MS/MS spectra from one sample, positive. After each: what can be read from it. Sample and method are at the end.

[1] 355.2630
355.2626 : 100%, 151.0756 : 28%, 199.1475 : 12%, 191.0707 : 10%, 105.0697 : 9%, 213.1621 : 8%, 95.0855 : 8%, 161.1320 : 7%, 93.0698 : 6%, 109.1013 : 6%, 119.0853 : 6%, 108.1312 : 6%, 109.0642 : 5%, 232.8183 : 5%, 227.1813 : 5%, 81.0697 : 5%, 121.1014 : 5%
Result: Tentative composition C24H35O2+. Confidence 0.74. Retention time: 228 s.
Annotated peaks: 81.0697: C6H9+; 93.0698: C7H9+; 95.0855: C7H11+; 105.0697: C8H9+; 109.0642: C7H9O+; 109.1013: C8H13+; 119.0853: C9H11+; 121.1014: C9H13+; 151.0756: C9H11O2+; 161.1320: C12H17+; 199.1475: C15H19+; 355.2626: C24H35O2+ precursor

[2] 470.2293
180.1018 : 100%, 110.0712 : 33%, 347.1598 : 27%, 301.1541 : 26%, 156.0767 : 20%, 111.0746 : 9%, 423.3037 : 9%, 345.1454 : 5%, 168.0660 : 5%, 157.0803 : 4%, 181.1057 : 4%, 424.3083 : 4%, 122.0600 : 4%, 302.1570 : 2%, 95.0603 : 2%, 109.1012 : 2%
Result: Low-mass fragments fit 156.0767 C6H10N3O2+, 110.0712 C5H8N3+. Often a marker: 110.0712 (histidine immonium); isomers are possible. Formula: undetermined. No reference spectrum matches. Retention time: 224 s.

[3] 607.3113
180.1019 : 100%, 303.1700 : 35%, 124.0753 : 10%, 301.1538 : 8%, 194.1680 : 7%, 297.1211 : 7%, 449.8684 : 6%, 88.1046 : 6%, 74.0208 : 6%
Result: C33H43N4O7+; most likely C33H42N4O7 as [M+H]+. No structure assigned. Confidence 0.71. Retention time: 235 s.
Annotated peaks: 124.0753: C7H10NO+; 180.1019: C10H14NO2+; 301.1538: C17H21N2O3+; 303.1700: C17H23N2O3+

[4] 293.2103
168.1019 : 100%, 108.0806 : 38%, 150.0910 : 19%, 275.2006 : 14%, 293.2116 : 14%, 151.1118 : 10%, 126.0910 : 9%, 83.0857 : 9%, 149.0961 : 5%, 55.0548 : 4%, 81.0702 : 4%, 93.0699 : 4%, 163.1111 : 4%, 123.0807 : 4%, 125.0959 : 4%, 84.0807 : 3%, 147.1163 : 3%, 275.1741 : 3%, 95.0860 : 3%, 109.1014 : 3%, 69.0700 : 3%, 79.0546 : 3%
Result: The ion is C18H29O3+. Some main peaks are unassigned, so the spectrum may be mixed. Retention time: 251 s.

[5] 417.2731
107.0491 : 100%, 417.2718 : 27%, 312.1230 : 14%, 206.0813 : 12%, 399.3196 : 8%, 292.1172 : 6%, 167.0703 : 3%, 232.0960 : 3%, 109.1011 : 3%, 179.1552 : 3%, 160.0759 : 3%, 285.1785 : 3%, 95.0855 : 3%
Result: Tentative composition C22H38N2NaO4+. This ion alone may not settle the call. Confidence 0.55. Retention time: 262 s.
Annotated peaks: 107.0491: C7H7O+; 206.0813: C11H12NO3+; 417.2718: C22H38N2NaO4+ precursor

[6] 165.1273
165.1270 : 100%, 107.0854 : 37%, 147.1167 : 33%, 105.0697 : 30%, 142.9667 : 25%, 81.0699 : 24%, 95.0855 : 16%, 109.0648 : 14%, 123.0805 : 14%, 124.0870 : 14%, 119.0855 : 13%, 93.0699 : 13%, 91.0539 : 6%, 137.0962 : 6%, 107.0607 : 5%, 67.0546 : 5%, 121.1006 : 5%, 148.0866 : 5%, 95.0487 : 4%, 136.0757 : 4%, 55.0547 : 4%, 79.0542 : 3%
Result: C11H17O+; most likely C11H16O as [M+H]+. No structure assigned. Class: Organooxygen compounds. Confidence 0.78. Retention time: 253 s.
Structure candidates for C11H16O [M+H]+, most likely first: bicyclo[5.3.1]undec-7-en-2-one, O=C1CCCCC2=CCCC1C2, p=10%; not listed, p=90%
Annotated peaks: 55.0547: C4H7+; 67.0546: C5H7+; 79.0542: C6H7+; 81.0699: C6H9+; 91.0539: C7H7+; 93.0699: C7H9+; 95.0487: C6H7O+; 95.0855: C7H11+; 105.0697: C8H9+; 107.0854: C8H11+; 109.0648: C7H9O+; 119.0855: C9H11+; 121.1006: C9H13+; 123.0805: C8H11O+; 137.0962: C9H13O+; 147.1167: C11H15+; 165.1270: C11H17O+ precursor

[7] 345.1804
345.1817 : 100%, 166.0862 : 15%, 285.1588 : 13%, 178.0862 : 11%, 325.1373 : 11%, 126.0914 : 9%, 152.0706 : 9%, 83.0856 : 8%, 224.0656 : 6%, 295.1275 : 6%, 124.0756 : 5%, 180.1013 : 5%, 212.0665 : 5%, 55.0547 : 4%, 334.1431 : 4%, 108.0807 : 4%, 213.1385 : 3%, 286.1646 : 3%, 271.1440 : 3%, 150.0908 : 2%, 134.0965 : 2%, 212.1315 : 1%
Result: Tentative composition C19H25N2O4+. Confidence 0.67. Retention time: 231 s.
Structure candidates for C19H24N2O4 [M+H]+, most likely first: CC1=NC(=Cc2[nH]c(C)c(CCC(=O)O)c2C)C(C)=C1CCC(=O)O, p=26%; not listed, p=74%
Annotated peaks: 55.0547: C4H7+; 83.0856: C6H11+; 108.0807: C7H10N+; 124.0756: C7H10NO+; 126.0914: C7H12NO+; 134.0965: C9H12N+; 150.0908: C9H12NO+; 152.0706: C8H10NO2+; 166.0862: C9H12NO2+; 178.0862: C10H12NO2+; 180.1013: C10H14NO2+; 213.1385: C14H17N2+; 271.1440: C16H19N2O2+; 285.1588: C17H21N2O2+; 345.1817: C19H25N2O4+ precursor

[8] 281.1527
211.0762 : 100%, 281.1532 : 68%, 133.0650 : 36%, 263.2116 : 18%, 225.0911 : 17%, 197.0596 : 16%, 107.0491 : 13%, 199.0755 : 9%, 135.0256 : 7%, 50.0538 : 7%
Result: C19H21O2+; most likely C19H20O2 as [M+H]+. No structure assigned. A better scan would help confirm this. Confidence 0.71. Retention time: 230 s.
Annotated peaks: 107.0491: C7H7O+; 133.0650: C9H9O+; 197.0596: C13H9O2+; 199.0755: C13H11O2+; 211.0762: C14H11O2+; 225.0911: C15H13O2+; 281.1532: C19H21O2+ precursor

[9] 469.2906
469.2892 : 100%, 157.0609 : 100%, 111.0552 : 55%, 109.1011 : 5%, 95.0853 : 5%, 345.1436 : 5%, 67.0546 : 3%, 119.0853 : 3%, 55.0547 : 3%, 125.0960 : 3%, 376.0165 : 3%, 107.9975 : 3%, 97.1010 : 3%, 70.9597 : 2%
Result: Low-mass fragments fit 157.0609 C6H9N2O3+, 111.0552 C5H7N2O+, 109.1011 C8H13+. Formula: undetermined. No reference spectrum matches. Retention time: 244 s.

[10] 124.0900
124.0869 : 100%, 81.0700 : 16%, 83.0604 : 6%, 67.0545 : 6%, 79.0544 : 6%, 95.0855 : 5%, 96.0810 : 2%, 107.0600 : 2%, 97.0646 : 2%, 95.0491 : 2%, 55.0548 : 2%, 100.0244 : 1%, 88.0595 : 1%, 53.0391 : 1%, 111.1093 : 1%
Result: Low-mass fragments fit 97.0646 C6H9O+, 95.0855 C7H11+, 95.0491 C6H7O+, 81.0700 C6H9+, 79.0544 C6H7+, 67.0545 C5H7+, 55.0548 C4H7+. Formula: undetermined. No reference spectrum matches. Retention time: 226 s.

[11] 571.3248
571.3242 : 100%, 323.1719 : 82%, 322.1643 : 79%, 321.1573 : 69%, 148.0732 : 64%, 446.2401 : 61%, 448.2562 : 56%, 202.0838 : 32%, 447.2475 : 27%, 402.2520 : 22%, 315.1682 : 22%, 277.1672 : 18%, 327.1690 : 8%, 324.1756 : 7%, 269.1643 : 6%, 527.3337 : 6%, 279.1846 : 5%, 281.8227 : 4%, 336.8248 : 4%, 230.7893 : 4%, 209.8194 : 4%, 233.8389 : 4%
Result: Tentative composition C32H44N4NaO4+. Confidence 0.66. Retention time: 256 s.
Annotated peaks: 148.0732: C7H11NNaO+; 202.0838: C10H13NNaO2+; 269.1643: C17H21N2O+; 277.1672: C17H22N2Na+; 279.1846: C19H23N2+; 315.1682: C16H24N2NaO3+; 321.1573: C18H22N2NaO2+; 327.1690: C17H24N2NaO3+; 402.2520: C24H33N3NaO+; 446.2401: C25H33N3NaO3+; 448.2562: C25H35N3NaO3+; 571.3242: C32H44N4NaO4+ precursor

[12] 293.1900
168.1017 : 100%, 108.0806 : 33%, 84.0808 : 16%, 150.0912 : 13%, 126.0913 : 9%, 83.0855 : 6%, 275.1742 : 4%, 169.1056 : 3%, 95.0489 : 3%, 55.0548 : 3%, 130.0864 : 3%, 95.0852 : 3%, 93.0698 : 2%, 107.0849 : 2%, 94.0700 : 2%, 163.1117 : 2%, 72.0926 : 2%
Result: Low-mass fragments fit 84.0808 C5H10N+, 83.0855 C6H11+. Often a marker: 84.0808 (lysine or pipecolate immonium); isomers are possible. Formula: undetermined. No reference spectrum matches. Retention time: 247 s.

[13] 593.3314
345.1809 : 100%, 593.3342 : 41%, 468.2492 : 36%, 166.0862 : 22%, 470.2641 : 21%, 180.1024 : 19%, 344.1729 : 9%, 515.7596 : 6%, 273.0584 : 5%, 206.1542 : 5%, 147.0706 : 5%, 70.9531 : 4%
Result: [M+H]+ of C33H44N4O6; best candidate, uncertain: Urobilinogen, CCC1=C(C)C(Cc2[nH]c(Cc3[nH]c(CC4NC(=O)C(C)=C4CC)c(C)c3CCC(=O)O)c(CCC(=O)O)c2C)NC1=O. Class: Tetrapyrroles and derivatives. Confidence 0.51. Retention time: 226 s.
Structure candidates for C33H44N4O6 [M+H]+, most likely first: Urobilinogen, CCC1=C(C)C(Cc2[nH]c(Cc3[nH]c(CC4NC(=O)C(C)=C4CC)c(C)c3CCC(=O)O)c(CCC(=O)O)c2C)NC1=O, p=51%; not listed, p=49%
Annotated peaks: 166.0862: C9H12NO2+; 180.1024: C10H14NO2+; 206.1542: C13H20NO+; 345.1809: C19H25N2O4+; 468.2492: C26H34N3O5+; 470.2641: C26H36N3O5+; 593.3342: C33H45N4O6+ precursor

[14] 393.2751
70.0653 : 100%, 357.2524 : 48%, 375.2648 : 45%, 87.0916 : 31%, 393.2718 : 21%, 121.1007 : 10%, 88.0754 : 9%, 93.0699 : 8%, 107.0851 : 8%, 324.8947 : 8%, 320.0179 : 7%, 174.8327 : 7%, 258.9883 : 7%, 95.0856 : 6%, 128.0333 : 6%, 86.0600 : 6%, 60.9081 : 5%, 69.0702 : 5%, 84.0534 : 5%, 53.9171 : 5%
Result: C22H37N2O4+; most likely C22H36N2O4 as [M+H]+. No structure assigned. Confidence 0.80. Retention time: 251 s.
Annotated peaks: 69.0702: C5H9+; 70.0653: C4H8N+; 86.0600: C4H8NO+; 87.0916: C4H11N2+; 88.0754: C4H10NO+; 93.0699: C7H9+; 95.0856: C7H11+; 107.0851: C8H11+; 121.1007: C9H13+; 128.0333: C5H6NO3+; 357.2524: C22H33N2O2+; 375.2648: C22H35N2O3+; 393.2718: C22H37N2O4+ precursor

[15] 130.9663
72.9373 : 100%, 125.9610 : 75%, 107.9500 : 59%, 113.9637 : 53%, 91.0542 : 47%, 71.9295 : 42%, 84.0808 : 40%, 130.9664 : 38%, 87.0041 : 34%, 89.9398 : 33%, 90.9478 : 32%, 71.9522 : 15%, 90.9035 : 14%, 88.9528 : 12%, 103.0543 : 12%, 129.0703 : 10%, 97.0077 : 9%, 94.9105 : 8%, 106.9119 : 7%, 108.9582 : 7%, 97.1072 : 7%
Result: Reads as inorganic or metal-containing ion. Confidence 0.80. Retention time: 238 s.

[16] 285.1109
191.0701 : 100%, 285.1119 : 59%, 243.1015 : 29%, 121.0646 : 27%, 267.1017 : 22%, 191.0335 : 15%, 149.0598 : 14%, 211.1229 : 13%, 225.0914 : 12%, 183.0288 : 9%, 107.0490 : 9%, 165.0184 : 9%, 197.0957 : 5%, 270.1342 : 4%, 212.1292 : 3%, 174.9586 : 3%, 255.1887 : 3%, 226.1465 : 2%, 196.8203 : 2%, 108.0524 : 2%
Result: Tentative composition C17H17O4+. Confidence 0.68. Retention time: 230 s.
Annotated peaks: 107.0490: C7H7O+; 121.0646: C8H9O+; 149.0598: C9H9O2+; 165.0184: C8H5O4+; 191.0335: C10H7O4+; 191.0701: C11H11O3+; 197.0957: C14H13O+; 225.0914: C15H13O2+; 243.1015: C15H15O3+; 267.1017: C17H15O3+; 285.1119: C17H17O4+ precursor

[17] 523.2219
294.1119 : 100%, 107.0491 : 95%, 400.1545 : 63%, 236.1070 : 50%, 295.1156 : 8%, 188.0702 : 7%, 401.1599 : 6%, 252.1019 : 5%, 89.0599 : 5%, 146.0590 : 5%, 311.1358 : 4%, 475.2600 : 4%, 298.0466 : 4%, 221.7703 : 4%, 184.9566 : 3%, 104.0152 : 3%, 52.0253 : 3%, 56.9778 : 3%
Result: Tentative composition C32H31N2O5+. Confidence 0.69. Retention time: 235 s.
Annotated peaks: 107.0491: C7H7O+; 188.0702: C11H10NO2+; 236.1070: C16H14NO+; 252.1019: C16H14NO2+; 294.1119: C18H16NO3+; 400.1545: C25H22NO4+

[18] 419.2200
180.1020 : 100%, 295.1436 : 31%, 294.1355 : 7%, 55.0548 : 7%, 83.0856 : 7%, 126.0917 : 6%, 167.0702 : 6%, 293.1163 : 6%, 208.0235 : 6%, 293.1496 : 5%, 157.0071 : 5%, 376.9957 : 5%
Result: Low-mass fragments fit 126.0917 C7H12NO+, 83.0856 C6H11+. Formula: undetermined. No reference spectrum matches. Retention time: 237 s.

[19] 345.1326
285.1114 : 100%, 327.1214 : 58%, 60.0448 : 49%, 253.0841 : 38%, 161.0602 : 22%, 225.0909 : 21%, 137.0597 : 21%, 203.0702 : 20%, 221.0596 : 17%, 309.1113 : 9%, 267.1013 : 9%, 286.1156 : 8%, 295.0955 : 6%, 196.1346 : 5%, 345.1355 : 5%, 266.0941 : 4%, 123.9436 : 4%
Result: C19H21O6+; most likely C19H20O6 as [M+H]+. No structure assigned. Confidence 0.75. Retention time: 224 s.
Annotated peaks: 137.0597: C8H9O2+; 161.0602: C10H9O2+; 203.0702: C12H11O3+; 225.0909: C15H13O2+; 267.1013: C17H15O3+; 285.1114: C17H17O4+; 295.0955: C18H15O4+; 309.1113: C19H17O4+; 345.1355: C19H21O6+ precursor

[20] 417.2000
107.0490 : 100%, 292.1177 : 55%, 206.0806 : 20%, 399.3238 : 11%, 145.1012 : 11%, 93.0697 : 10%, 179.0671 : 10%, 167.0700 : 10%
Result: Low-mass fragments fit 145.1012 C11H13+, 107.0490 C7H7O+, 93.0697 C7H9+. Formula: undetermined. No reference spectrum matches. Retention time: 261 s.

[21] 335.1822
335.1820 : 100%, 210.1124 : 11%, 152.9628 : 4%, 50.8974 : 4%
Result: Tentative composition C17H28NaO5+. This ion alone may not settle the call. Retention time: 241 s.

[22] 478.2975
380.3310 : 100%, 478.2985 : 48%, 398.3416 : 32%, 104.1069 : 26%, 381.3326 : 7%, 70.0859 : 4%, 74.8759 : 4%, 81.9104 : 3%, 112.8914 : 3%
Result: Tentative composition C27H44NO4S+. Confidence 0.56. Retention time: 250 s.
Annotated peaks: 104.1069: C5H14NO+; 380.3310: C27H42N+; 398.3416: C27H44NO+; 478.2985: C27H44NO4S+ precursor

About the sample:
Species: Homo sapiens
Instrument: Q Exactive
Study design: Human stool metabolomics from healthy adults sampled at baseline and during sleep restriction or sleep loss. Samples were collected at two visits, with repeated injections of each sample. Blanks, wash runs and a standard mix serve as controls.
Extract: ethanol-water (9:1)
Method: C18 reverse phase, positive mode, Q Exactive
Material: stool
Time: visit 1
Treatment: sleep restriction/sleep loss
Project: ONR Primary - Stool
